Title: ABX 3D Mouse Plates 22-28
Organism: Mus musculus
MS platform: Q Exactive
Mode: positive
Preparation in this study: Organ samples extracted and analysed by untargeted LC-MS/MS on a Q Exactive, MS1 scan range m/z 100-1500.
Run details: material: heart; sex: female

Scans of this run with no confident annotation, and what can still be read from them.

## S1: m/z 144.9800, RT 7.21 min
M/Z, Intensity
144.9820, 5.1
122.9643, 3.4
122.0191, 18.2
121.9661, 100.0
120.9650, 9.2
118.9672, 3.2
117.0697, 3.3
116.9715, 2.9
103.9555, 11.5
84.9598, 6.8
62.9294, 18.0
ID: Reads as inorganic or metal-containing ion. Confidence 0.80.

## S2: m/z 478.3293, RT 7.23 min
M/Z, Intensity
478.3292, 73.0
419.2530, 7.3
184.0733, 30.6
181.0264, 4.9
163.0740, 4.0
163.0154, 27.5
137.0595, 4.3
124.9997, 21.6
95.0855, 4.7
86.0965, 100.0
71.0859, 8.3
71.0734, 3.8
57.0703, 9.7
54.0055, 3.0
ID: Probably LPC 16:0, C24H50NO7P, as [M+H-H2O]+. Confidence 0.80.
Assigned peaks: 57.0703: C4H9+; 71.0859: C5H11+; 86.0965: C5H12N+; 95.0855: C7H11+; 124.9997: C2H6O4P+; 137.0595: C8H9O2+; 163.0154: C5H8O4P+; 181.0264: C5H10O5P+; 184.0733: C5H15NO4P+; 478.3292: precursor

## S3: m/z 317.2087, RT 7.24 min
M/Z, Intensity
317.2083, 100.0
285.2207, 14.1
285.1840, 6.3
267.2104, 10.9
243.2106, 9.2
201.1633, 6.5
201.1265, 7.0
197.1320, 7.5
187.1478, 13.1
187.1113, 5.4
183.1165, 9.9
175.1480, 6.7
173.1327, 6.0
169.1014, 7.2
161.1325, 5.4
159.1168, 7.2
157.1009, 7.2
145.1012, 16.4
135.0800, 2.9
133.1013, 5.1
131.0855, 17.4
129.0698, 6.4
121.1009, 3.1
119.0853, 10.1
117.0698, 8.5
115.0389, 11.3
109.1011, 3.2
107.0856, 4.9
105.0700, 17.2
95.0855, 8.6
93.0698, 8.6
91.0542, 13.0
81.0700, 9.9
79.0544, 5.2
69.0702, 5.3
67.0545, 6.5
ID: Precursor loses CH4O to 285.1840. Small ions: 161.1325 C12H17+, 135.0800 C9H11O+, 133.1013 C10H13+, 121.1009 C9H13+, 119.0853 C9H11+, 117.0698 C9H9+, 115.0389 C5H7O3+, 109.1011 C8H13+, 107.0856 C8H11+, 105.0700 C8H9+, 95.0855 C7H11+, 93.0698 C7H9+, 91.0542 C7H7+, 81.0700 C6H9+, 79.0544 C6H7+, 69.0702 C5H9+, 67.0545 C5H7+. Ranked ion formulas (unconfirmed): C18H30NaO3+ (score 0.16, explains 80%).

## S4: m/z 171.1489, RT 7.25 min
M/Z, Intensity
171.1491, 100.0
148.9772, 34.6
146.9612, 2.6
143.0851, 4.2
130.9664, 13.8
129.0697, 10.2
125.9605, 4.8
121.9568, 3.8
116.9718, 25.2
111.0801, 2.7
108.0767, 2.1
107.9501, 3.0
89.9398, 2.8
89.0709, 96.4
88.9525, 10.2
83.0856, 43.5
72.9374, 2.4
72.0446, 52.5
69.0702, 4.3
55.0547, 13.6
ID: Tentatively 3-Cyclohexyl-1,1-dimethylurea, CN(C)C(=O)NC1CCCCC1 (C9H18N2O, [M+H]+). Confidence 0.57.
Structure candidates for C9H18N2O [M+H]+, most likely first: 3-Cyclohexyl-1,1-dimethylurea, CN(C)C(=O)NC1CCCCC1, p=57%; not listed, p=43%
Assigned peaks: 55.0547: C4H7+; 69.0702: C5H9+; 72.0446: C3H6NO+ (loss of C6H13N); 83.0856: C6H11+ (loss of C3H8N2O); 89.0709: C3H9N2O+ (loss of C6H10); 171.1491: precursor

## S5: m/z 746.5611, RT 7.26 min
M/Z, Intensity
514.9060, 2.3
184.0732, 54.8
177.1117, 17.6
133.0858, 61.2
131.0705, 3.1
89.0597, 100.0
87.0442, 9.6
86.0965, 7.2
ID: Small ions: 133.0858 C6H13O3+, 89.0597 C4H9O2+, 87.0442 C4H7O2+, 86.0965 C5H12N+.

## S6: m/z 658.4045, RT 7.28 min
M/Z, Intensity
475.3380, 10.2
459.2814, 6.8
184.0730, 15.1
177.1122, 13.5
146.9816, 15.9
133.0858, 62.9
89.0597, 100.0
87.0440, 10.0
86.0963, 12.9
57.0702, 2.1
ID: Small ions: 133.0858 C6H13O3+, 89.0597 C4H9O2+, 87.0440 C4H7O2+, 86.0963 C5H12N+. Ranked ion formulas (unconfirmed): C32H62NNaO9P+ (score 0.17, explains 91%).

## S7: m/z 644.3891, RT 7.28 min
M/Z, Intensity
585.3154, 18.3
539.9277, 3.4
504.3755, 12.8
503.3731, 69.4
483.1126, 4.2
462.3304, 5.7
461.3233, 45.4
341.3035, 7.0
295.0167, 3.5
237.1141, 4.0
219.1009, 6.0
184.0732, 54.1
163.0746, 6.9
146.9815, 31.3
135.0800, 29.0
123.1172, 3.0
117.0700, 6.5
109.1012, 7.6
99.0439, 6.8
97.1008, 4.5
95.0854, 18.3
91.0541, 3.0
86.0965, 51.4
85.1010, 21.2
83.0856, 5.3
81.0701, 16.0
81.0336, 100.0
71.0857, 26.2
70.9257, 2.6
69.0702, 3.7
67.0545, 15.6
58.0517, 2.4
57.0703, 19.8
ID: Ion formula probably C33H59NO9P+. This scan alone may not settle the call. Confidence 0.75.
Assigned peaks: 57.0703: C4H9+; 67.0545: C5H7+; 71.0857: C5H11+; 81.0336: C5H5O+; 81.0701: C6H9+; 83.0856: C6H11+; 85.1010: C6H13+; 86.0965: C5H12N+; 95.0854: C7H11+; 97.1008: C7H13+; 99.0439: C5H7O2+; 109.1012: C8H13+; 117.0700: C9H9+; 135.0800: C9H11O+; 163.0746: C10H11O2+; 184.0732: C5H15NO4P+; 219.1009: C13H15O3+; 341.3035: C21H41O3+; 503.3731: C31H51O5+

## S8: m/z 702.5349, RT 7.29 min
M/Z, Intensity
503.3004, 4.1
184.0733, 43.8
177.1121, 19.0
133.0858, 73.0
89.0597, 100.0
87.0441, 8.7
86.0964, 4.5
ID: Small ions: 133.0858 C6H13O3+, 89.0597 C4H9O2+, 87.0441 C4H7O2+.

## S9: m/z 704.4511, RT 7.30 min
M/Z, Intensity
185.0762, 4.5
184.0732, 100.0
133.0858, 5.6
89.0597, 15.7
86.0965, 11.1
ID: Tentatively the lipid PC 28:3;O2 (C36H66NO10P, [M+H]+). Another ion of the same compound would help confirm this. Confidence 0.57.
Assigned peaks: 86.0965: C5H12N+; 184.0732: C5H15NO4P+

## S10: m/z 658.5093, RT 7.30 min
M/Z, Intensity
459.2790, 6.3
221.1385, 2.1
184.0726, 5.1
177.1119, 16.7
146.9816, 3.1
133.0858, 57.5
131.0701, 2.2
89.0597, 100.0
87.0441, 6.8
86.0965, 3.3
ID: Likely formula C33H68O11 ([M+NH4]+, ion C33H72NO11+). Class: Organooxygen compounds. Confidence 0.78.
Structure candidates for C33H68O11 [M+NH4]+, most likely first: C13-Alcohol-10-ethoxylate, CCCCCCCCCCCCCOCCOCCOCCOCCOCCOCCOCCOCCOCCOCCO, p=23%; CCCCCCCCCCCC(C)OCCOCCOCCOCCOCCOCCOCCOCCOCCOCCO, p=20%; CC(C)CCCCCCCCCCOCCOCCOCCOCCOCCOCCOCCOCCOCCOCCO, p=5%; not listed, p=52%
Assigned peaks: 87.0441: C4H7O2+; 89.0597: C4H9O2+; 133.0858: C6H13O3+; 177.1119: C8H17O4+; 459.2790: C20H43O11+

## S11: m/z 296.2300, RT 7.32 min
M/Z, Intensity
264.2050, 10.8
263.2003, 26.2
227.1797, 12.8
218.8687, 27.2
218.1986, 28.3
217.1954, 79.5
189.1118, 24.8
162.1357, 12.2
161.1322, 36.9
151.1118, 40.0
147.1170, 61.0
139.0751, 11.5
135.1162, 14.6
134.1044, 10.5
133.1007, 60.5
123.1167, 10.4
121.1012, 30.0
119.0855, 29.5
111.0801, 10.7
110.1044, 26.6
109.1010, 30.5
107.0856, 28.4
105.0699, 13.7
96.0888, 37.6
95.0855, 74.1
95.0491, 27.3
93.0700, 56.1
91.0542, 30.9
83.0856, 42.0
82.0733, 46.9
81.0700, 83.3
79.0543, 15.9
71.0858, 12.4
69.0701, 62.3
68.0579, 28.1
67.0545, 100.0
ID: Ion formula probably C18H31O3+. What was isolated is the M+1 isotope of that ion. Confidence 0.69.

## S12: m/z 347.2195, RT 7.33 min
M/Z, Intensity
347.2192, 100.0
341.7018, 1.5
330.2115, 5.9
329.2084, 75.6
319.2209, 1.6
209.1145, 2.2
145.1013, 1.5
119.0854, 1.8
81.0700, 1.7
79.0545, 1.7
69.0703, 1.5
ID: Likely formula C19H32O4 ([M+Na]+, ion C19H32NaO4+). Confidence 0.80.
Assigned peaks: 329.2084: C19H30NaO3+ (loss of H2O); 347.2192: precursor

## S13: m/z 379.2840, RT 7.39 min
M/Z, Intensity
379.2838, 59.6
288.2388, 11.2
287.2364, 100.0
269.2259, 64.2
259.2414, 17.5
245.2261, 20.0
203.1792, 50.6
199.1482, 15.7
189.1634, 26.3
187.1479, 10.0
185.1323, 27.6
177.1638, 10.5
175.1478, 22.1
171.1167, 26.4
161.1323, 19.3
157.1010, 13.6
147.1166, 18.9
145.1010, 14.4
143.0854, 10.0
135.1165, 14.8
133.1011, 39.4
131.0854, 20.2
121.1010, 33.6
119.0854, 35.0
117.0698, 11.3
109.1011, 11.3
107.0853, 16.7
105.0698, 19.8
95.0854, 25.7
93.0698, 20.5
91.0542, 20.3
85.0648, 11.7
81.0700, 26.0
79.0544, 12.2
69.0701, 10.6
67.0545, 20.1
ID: Likely formula C23H38O4 ([M+H]+, ion C23H39O4+). Class: Glycerolipids. Confidence 0.99.
Assigned peaks: 67.0545: C5H7+; 69.0701: C5H9+; 79.0544: C6H7+; 81.0700: C6H9+; 85.0648: C5H9O+; 91.0542: C7H7+; 93.0698: C7H9+; 95.0854: C7H11+; 105.0698: C8H9+; 107.0853: C8H11+; 109.1011: C8H13+; 117.0698: C9H9+; 119.0854: C9H11+; 121.1010: C9H13+; 131.0854: C10H11+; 133.1011: C10H13+; 135.1165: C10H15+; 143.0854: C11H11+; 145.1010: C11H13+; 147.1166: C11H15+; 157.1010: C12H13+; 161.1323: C12H17+; 171.1167: C13H15+; 175.1478: C13H19+; 177.1638: C13H21+; 185.1323: C14H17+; 187.1479: C14H19+; 189.1634: C14H21+; 199.1482: C15H19+; 203.1792: C15H23+; 245.2261: C18H29+; 259.2414: C19H31+; 269.2259: C20H29+; 287.2364: C20H31O+ (loss of C3H8O3); 379.2838: precursor

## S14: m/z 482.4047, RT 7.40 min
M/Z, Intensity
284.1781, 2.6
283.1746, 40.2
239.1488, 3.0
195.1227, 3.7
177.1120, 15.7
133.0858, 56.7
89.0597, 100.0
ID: Likely formula C25H52O7 ([M+NH4]+, ion C25H56NO7+). Class: Organooxygen compounds. Confidence 0.89.
Structure candidates for C25H52O7 [M+NH4]+, most likely first: CCCCCCCCCCCCCOCCOCCOCCOCCOCCOCCO, p=27%; CCCCCCCCCCCC(C)OCCOCCOCCOCCOCCOCCO (in silico), p=8%; not listed, p=65%
Assigned peaks: 283.1746: C12H27O7+

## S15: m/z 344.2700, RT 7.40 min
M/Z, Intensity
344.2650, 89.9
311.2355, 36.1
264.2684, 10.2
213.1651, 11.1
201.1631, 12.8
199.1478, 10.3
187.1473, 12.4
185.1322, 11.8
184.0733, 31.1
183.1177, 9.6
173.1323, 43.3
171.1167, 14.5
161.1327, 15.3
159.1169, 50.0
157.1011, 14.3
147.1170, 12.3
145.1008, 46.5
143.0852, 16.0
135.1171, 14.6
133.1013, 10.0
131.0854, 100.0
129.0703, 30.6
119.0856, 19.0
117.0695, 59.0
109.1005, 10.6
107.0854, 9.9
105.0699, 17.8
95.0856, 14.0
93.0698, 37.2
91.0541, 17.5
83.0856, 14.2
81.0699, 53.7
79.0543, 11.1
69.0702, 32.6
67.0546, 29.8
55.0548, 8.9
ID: Small ions: 173.1323 C13H17+, 171.1167 C13H15+, 161.1327 C12H17+, 159.1169 C12H15+, 157.1011 C12H13+, 147.1170 C11H15+, 145.1008 C11H13+, 143.0852 C11H11+, 135.1171 C10H15+, 133.1013 C10H13+, 131.0854 C10H11+, 129.0703 C10H9+, 119.0856 C9H11+, 117.0695 C9H9+, 109.1005 C8H13+, 107.0854 C8H11+, 105.0699 C8H9+, 95.0856 C7H11+, 93.0698 C7H9+, 91.0541 C7H7+, 83.0856 C6H11+, 81.0699 C6H9+, 79.0543 C6H7+, 69.0702 C5H9+, 67.0546 C5H7+, 55.0548 C4H7+.

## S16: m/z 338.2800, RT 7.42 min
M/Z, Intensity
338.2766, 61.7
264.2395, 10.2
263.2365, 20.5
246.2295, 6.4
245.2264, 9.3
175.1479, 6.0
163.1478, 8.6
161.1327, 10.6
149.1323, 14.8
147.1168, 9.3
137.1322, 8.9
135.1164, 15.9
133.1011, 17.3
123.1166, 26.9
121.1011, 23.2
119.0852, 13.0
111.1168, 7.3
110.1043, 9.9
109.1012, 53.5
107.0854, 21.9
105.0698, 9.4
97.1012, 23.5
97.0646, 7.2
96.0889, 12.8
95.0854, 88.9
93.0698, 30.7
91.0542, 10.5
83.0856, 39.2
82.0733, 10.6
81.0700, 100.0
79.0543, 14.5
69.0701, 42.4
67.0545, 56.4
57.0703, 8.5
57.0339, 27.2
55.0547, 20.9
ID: Small ions: 163.1478 C12H19+, 161.1327 C12H17+, 149.1323 C11H17+, 147.1168 C11H15+, 137.1322 C10H17+, 135.1164 C10H15+, 133.1011 C10H13+, 123.1166 C9H15+, 121.1011 C9H13+, 119.0852 C9H11+, 111.1168 C8H15+, 109.1012 C8H13+, 107.0854 C8H11+, 105.0698 C8H9+, 97.1012 C7H13+, 97.0646 C6H9O+, 95.0854 C7H11+, 93.0698 C7H9+, 91.0542 C7H7+, 83.0856 C6H11+, 81.0700 C6H9+, 79.0543 C6H7+, 69.0701 C5H9+, 67.0545 C5H7+, 57.0703 C4H9+, 57.0339 C3H5O+, 55.0547 C4H7+. Ranked ion formulas (unconfirmed): C19H36N3O2+ (score 0.44, explains 97%).
